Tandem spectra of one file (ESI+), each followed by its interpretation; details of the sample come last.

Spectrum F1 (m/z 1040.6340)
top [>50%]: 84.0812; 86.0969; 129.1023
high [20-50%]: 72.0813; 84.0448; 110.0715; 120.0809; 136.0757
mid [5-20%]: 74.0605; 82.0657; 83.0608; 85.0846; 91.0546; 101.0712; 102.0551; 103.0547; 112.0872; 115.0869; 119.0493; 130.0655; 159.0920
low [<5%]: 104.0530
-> By mass alone: 159.0920 C10H11N2+, 130.0655 C9H8N+, 120.0809 C8H10N+, 115.0869 C5H11N2O+, 112.0872 C5H10N3+, 110.0715 C5H8N3+, 103.0547 C8H7+, 102.0551 C4H8NO2+, 101.0712 C4H9N2O+, 91.0546 C7H7+, 86.0969 C5H12N+, 84.0812 C5H10N+, 84.0448 C4H6NO+, 83.0608 C4H7N2+, 82.0657 C5H8N+, 74.0605 C3H8NO+, 72.0813 C4H10N+. Formula: undetermined. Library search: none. Eluted at 367 s.

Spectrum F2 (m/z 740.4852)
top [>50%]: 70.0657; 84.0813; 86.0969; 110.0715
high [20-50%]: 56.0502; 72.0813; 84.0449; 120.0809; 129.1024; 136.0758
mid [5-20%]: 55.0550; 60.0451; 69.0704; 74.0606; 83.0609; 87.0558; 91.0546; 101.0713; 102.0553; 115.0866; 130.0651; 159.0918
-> By mass alone: 159.0918 C10H11N2+, 130.0651 C9H8N+, 120.0809 C8H10N+, 115.0866 C5H11N2O+, 110.0715 C5H8N3+, 102.0553 C4H8NO2+, 101.0713 C4H9N2O+, 91.0546 C7H7+, 87.0558 C3H7N2O+, 86.0969 C5H12N+, 84.0813 C5H10N+, 84.0449 C4H6NO+, 83.0609 C4H7N2+, 74.0606 C3H8NO+, 72.0813 C4H10N+, 70.0657 C4H8N+, 69.0704 C5H9+, 60.0451 C2H6NO+, 56.0502 C3H6N+, 55.0550 C4H7+. Formula: undetermined. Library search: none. Eluted at 367 s.

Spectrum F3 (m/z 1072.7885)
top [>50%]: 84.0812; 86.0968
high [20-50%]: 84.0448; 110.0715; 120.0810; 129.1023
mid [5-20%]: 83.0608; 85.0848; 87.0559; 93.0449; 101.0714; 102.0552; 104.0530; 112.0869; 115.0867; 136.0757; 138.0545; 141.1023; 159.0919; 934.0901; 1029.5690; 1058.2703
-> By mass alone: 159.0919 C10H11N2+, 120.0810 C8H10N+, 115.0867 C5H11N2O+, 112.0869 C5H10N3+, 110.0715 C5H8N3+, 102.0552 C4H8NO2+, 101.0714 C4H9N2O+, 93.0449 C5H5N2+, 87.0559 C3H7N2O+, 86.0968 C5H12N+, 84.0812 C5H10N+, 84.0448 C4H6NO+, 83.0608 C4H7N2+. Formula: undetermined. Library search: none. Eluted at 368 s.

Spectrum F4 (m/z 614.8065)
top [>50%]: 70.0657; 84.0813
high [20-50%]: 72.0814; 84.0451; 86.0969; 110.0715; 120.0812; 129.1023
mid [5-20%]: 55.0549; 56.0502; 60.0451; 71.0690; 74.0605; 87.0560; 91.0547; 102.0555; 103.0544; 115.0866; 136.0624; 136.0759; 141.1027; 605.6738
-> By mass alone: 141.1027 C7H13N2O+, 136.0759 C8H10NO+, 120.0812 C8H10N+, 115.0866 C5H11N2O+, 110.0715 C5H8N3+, 103.0544 C8H7+, 102.0555 C4H8NO2+, 91.0547 C7H7+, 87.0560 C3H7N2O+, 86.0969 C5H12N+, 84.0813 C5H10N+, 84.0451 C4H6NO+, 74.0605 C3H8NO+, 72.0814 C4H10N+, 70.0657 C4H8N+, 60.0451 C2H6NO+, 56.0502 C3H6N+, 55.0549 C4H7+. Formula: undetermined. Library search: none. Eluted at 369 s.

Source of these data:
Organism or sample type: Golden Syrian hamster
Acquired on: Q Exactive Plus
Sample: health: uninfected; material: liver; treatment: no antibiotics; method: C8 column, positive mode, Q Exactive Plus
Dataset: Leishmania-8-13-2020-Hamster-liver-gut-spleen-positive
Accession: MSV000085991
